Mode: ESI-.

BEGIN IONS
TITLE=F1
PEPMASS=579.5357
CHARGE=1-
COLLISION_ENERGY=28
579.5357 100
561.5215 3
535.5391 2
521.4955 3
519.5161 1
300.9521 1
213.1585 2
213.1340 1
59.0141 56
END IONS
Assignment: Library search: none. Ranked ion formulas (unconfirmed): C37H71O4- (47% of fragment height). The first would be C37H72O4 as [M-H]-. Under C37H71O4-: assigned ions: 521.4955 C34H65O3-, 59.0141 C2H3O2-. Eluted at 7.9 min.

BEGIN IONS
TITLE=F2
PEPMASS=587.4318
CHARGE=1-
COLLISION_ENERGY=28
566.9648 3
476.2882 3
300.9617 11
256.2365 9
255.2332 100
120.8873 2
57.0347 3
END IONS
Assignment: Best ion formula, uncertain: C36H59O6-. Eluted at 7.9 min.
Peak assignments: 255.2332 = C16H31O2-

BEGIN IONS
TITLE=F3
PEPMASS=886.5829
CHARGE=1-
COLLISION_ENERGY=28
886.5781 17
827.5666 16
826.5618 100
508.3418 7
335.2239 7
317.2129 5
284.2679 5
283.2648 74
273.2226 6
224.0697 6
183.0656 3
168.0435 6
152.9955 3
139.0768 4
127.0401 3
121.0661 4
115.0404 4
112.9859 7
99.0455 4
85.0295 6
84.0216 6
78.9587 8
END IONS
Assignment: Probably PC 38:4;O2, C46H84NO10P, as [M+HCOO]-. Eluted at 7.7 min.
Peak assignments: 78.9587 = O3P-; 85.0295 = C4H5O2-; 121.0661 = C8H9O-; 168.0435 = C4H11NO4P-; 224.0697 = C7H15NO5P-; 273.2226 = C19H29O-; 283.2648 = C18H35O2-; 317.2129 = C20H29O3-; 335.2239 = C20H31O4-; 508.3418 = C25H51NO7P-; 826.5618 = C45H81NO10P- (loss of C2H4O2); 886.5781 = precursor

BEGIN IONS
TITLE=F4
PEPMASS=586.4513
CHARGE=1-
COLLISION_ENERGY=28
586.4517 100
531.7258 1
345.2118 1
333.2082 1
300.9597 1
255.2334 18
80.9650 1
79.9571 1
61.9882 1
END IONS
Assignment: Tentatively CCCCCCC=CCCCCCCCC(=O)NC(CS(=O)(=O)O)C(O)CCCCCCCCCCCCCC or a related isomer (C33H65NO5S, [M-H]-). Likely class: Fatty Acyls. A better scan would help confirm this. Eluted at 7.8 min.
Peak assignments: 255.2334 = C16H31O2-; 345.2118 = C18H33O4S-; 586.4517 = precursor
Structure candidates for C33H65NO5S [M-H]-, most likely first: CCCCCCC=CCCCCCCCC(=O)NC(CS(=O)(=O)O)C(O)CCCCCCCCCCCCCC 0.69; something else 0.31

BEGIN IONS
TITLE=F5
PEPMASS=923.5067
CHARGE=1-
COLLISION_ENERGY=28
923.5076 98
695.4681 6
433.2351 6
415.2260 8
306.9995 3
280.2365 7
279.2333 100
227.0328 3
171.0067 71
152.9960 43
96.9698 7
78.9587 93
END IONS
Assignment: C45H81O15P2-; most likely C45H82O15P2 as [M-H]-. No structure assigned. Likely class: Glycerophospholipids. Eluted at 7.8 min.
Peak assignments: 78.9587 = O3P-; 96.9698 = H2O4P-; 152.9960 = C3H6O5P-; 171.0067 = C3H8O6P-; 279.2333 = C18H31O2-; 415.2260 = C21H36O6P-; 433.2351 = C21H38O7P-; 695.4681 = C39H68O8P-; 923.5076 = precursor
Structure candidates for C45H82O15P2 [M-H]-, most likely first: CCCCCC=CCC=CCCCCCCCC(=O)OCC(COP(=O)(O)OCC(O)COP(=O)(O)OCC(O)CO)OC(=O)CCCCCCCC=CCC=CCCCCC (in silico) 0.20; CCCCCC=CCC=CCCCCCCCC(=O)OCC(O)COP(=O)(O)OCC(O)COP(=O)(O)OCC(O)COC(=O)CCCCCCCC=CCC=CCCCCC 0.09; something else 0.71

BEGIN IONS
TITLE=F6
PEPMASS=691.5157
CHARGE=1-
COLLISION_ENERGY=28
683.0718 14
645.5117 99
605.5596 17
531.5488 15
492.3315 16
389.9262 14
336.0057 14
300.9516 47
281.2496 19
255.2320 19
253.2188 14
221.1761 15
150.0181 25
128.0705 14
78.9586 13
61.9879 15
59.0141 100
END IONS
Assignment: Best ion formula, uncertain: C41H71O8-. Eluted at 7.9 min.
Peak assignments: 59.0141 = C2H3O2-; 221.1761 = C11H25O4-; 281.2496 = C18H33O2-; 645.5117 = C40H69O6- (loss of CH2O2)

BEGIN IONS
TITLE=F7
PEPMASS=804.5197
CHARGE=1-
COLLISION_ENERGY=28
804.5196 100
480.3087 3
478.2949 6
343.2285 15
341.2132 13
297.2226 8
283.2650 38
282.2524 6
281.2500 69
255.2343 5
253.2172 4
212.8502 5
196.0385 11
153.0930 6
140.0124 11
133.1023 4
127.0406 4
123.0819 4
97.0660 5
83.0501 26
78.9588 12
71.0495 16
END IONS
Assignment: Probably PE 40:7;O, C45H76NO9P, as [M-H]-. Eluted at 7.8 min.
Peak assignments: 71.0495 = C4H7O-; 78.9588 = O3P-; 83.0501 = C5H7O-; 97.0660 = C6H9O-; 123.0819 = C8H11O-; 127.0406 = C6H7O3-; 133.1023 = C10H13-; 140.0124 = C2H7NO4P-; 153.0930 = C9H13O2-; 196.0385 = C5H11NO5P-; 253.2172 = C16H29O2-; 255.2343 = C16H31O2-; 281.2500 = C18H33O2-; 283.2650 = C18H35O2-; 297.2226 = C21H29O-; 341.2132 = C22H29O3-; 343.2285 = C22H31O3-; 478.2949 = C23H45NO7P-; 480.3087 = C23H47NO7P-; 804.5196 = precursor

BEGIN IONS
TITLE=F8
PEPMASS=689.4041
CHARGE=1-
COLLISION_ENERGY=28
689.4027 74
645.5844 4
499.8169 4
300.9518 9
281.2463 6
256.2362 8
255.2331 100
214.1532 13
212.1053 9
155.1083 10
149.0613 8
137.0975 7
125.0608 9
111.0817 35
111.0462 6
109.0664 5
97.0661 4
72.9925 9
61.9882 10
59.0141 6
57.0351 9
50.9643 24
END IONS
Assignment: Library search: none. No confident formula. Low-mass fragments fit 155.1083 C9H15O2-, 137.0975 C9H13O-, 125.0608 C7H9O2-, 111.0817 C7H11O-, 59.0141 C2H3O2-, 57.0351 C3H5O-. Eluted at 7.7 min.

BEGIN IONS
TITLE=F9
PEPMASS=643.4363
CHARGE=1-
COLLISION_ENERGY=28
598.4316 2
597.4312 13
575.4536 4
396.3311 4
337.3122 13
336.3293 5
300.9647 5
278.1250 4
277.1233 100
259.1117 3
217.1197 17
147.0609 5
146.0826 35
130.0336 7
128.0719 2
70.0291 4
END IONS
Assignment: Best ion formula, uncertain: C34H63N2O7S-. Eluted at 7.9 min.
Peak assignments: 70.0291 = C3H4NO-; 130.0336 = C5H8NOS-; 146.0826 = C6H12NO3-; 147.0609 = C5H11N2OS-; 217.1197 = C9H17N2O4-; 337.3122 = C22H41O2-; 597.4312 = C33H61N2O5S- (loss of CH2O2)

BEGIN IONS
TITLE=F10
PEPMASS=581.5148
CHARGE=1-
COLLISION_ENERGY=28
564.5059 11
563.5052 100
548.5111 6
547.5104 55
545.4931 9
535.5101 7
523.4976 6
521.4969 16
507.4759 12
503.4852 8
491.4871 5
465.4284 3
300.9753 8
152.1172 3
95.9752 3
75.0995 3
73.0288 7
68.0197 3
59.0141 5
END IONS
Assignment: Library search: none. Ranked ion formulas (unconfirmed): C36H69O5- (47% of fragment height). Under C36H69O5-: peaks explained: 563.5052 C36H67O4-, 545.4931 C36H65O3-, 535.5101 C35H67O3-, 503.4852 C34H63O2-, 73.0288 C3H5O2-, 59.0141 C2H3O2-. Precursor loses H2O to 563.5052. Eluted at 7.9 min.

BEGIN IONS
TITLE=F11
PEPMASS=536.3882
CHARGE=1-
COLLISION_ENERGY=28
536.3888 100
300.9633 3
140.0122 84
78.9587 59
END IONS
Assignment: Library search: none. Ranked ion formulas (unconfirmed): C31H55NO4P- (87% of fragment height). The first would be C31H56NO4P as [M-H]-. Under C31H55NO4P-: main product ions: 140.0122 C2H7NO4P-, 78.9587 O3P-. Eluted at 7.8 min.

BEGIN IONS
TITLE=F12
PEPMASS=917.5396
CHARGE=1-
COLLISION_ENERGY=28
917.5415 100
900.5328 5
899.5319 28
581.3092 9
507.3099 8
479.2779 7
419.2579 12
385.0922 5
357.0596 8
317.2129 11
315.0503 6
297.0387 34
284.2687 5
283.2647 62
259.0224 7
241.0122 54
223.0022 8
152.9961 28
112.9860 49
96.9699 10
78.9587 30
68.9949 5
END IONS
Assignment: Probably PI 38:4;O2, C47H83O15P, as [M-H]-. Eluted at 7.9 min.
Peak assignments: 78.9587 = O3P-; 96.9699 = H2O4P-; 152.9961 = C3H6O5P-; 223.0022 = C6H8O7P-; 241.0122 = C6H10O8P-; 259.0224 = C6H12O9P-; 283.2647 = C18H35O2-; 297.0387 = C9H14O9P-; 317.2129 = C20H29O3-; 357.0596 = C11H18O11P-; 419.2579 = C21H40O6P-; 479.2779 = C23H44O8P-; 507.3099 = C25H48O8P-; 581.3092 = C27H50O11P-; 899.5319 = C47H80O14P- (loss of H2O); 917.5415 = precursor

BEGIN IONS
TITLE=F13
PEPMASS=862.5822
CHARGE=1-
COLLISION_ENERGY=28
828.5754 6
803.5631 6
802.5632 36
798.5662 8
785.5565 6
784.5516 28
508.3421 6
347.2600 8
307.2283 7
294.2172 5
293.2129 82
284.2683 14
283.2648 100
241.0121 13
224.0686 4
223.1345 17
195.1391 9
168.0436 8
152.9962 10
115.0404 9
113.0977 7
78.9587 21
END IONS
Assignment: C45H85NO12P-; most likely C44H84NO10P as [M+HCOO]-. No structure assigned. Likely class: Glycerophospholipids. Eluted at 7.7 min.
Peak assignments: 78.9587 = O3P-; 113.0977 = C7H13O-; 115.0404 = C5H7O3-; 152.9962 = C3H6O5P-; 168.0436 = C4H11NO4P-; 195.1391 = C12H19O2-; 223.1345 = C13H19O3-; 241.0121 = C6H10O8P-; 283.2648 = C18H35O2-; 293.2129 = C18H29O3-; 307.2283 = C19H31O3-; 347.2600 = C22H35O3-; 508.3421 = C25H51NO7P-; 784.5516 = C43H79NO9P- (loss of C2H6O3); 798.5662 = C44H81NO9P- (loss of CH2O2 + H2O); 802.5632 = C43H81NO10P- (loss of C2H4O2)

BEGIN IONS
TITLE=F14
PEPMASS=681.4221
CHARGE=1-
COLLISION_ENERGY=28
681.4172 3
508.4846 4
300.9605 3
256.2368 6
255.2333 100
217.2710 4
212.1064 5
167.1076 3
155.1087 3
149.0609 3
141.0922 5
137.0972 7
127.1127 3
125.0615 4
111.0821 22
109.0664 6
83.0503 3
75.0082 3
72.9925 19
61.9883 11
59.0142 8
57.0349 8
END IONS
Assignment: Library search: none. No confident formula. Low-mass fragments fit 137.0972 C9H13O-, 111.0821 C7H11O-, 109.0664 C7H9O-, 59.0142 C2H3O2-, 57.0349 C3H5O-. Eluted at 7.8 min.

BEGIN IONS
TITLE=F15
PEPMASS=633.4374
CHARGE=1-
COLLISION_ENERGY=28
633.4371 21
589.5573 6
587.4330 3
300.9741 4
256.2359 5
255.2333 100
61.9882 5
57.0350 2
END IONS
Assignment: Best ion formula, uncertain: C37H61O8-. Eluted at 7.8 min.
Peak assignments: 255.2333 = C16H31O2-; 633.4371 = precursor

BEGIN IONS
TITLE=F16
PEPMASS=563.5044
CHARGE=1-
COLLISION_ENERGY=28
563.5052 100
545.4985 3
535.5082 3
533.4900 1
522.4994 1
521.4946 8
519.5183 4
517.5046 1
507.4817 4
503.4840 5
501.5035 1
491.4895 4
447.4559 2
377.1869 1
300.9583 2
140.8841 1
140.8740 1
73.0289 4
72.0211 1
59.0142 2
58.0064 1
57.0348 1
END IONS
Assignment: The ion is C36H67O4-. Eluted at 7.8 min.

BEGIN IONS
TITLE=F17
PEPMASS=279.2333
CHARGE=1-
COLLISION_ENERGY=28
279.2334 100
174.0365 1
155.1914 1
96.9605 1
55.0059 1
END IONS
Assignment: Best ion formula, uncertain: C18H31O2-. Possibly formed in the source. Eluted at 7.8 min.

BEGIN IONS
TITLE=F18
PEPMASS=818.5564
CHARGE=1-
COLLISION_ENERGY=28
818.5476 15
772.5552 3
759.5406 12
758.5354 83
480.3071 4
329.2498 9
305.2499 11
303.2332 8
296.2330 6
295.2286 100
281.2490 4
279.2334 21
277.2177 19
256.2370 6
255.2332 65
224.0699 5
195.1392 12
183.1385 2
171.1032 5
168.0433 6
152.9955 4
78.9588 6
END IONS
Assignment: Tentatively the lipid PC 34:2;O (C42H80NO9P, [M+HCOO]-). Eluted at 7.8 min.
Peak assignments: 78.9588 = O3P-; 168.0433 = C4H11NO4P-; 171.1032 = C9H15O3-; 195.1392 = C12H19O2-; 224.0699 = C7H15NO5P-; 255.2332 = C16H31O2-; 277.2177 = C18H29O2-; 279.2334 = C18H31O2-; 281.2490 = C18H33O2-; 295.2286 = C18H31O3-; 303.2332 = C20H31O2-; 305.2499 = C20H33O2-; 329.2498 = C22H33O2-; 758.5354 = C41H77NO9P- (loss of C2H4O2); 818.5476 = precursor

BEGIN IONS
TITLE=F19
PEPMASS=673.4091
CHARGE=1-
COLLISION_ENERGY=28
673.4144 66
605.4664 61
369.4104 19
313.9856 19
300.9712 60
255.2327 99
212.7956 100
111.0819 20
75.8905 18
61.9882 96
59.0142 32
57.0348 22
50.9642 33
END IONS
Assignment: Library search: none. No confident formula. Low-mass fragments fit 111.0819 C7H11O-, 59.0142 C2H3O2-, 57.0348 C3H5O-. Eluted at 7.8 min.

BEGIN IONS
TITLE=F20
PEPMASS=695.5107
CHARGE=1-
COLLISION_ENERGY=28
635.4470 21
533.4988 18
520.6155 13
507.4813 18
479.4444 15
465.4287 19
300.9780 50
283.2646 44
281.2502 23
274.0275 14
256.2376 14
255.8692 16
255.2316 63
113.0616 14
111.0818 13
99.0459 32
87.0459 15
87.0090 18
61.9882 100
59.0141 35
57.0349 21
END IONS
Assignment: Best ion formula, uncertain: C38H70F3O7-. Another ion of the same compound would help confirm this. Eluted at 7.7 min.

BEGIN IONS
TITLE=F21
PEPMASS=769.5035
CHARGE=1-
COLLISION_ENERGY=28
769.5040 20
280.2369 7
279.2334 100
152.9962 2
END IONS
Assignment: C42H74O10P-; most likely C42H75O10P as [M-H]-. No structure assigned. Likely class: Glycerophospholipids. Eluted at 7.7 min.
Peak assignments: 279.2334 = C18H31O2-; 769.5040 = precursor

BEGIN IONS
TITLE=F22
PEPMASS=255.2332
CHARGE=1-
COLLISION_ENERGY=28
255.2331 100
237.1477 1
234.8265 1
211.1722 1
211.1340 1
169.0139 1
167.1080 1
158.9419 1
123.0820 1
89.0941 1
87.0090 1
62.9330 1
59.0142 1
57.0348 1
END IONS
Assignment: The ion is C16H31O2-. Possibly formed in the source. Eluted at 7.8 min.

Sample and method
Species: Mus musculus
Acquired on: Thermo Q Exactive HF hybrid Orbitrap
Material: liver
Medium: standard chow diet
Data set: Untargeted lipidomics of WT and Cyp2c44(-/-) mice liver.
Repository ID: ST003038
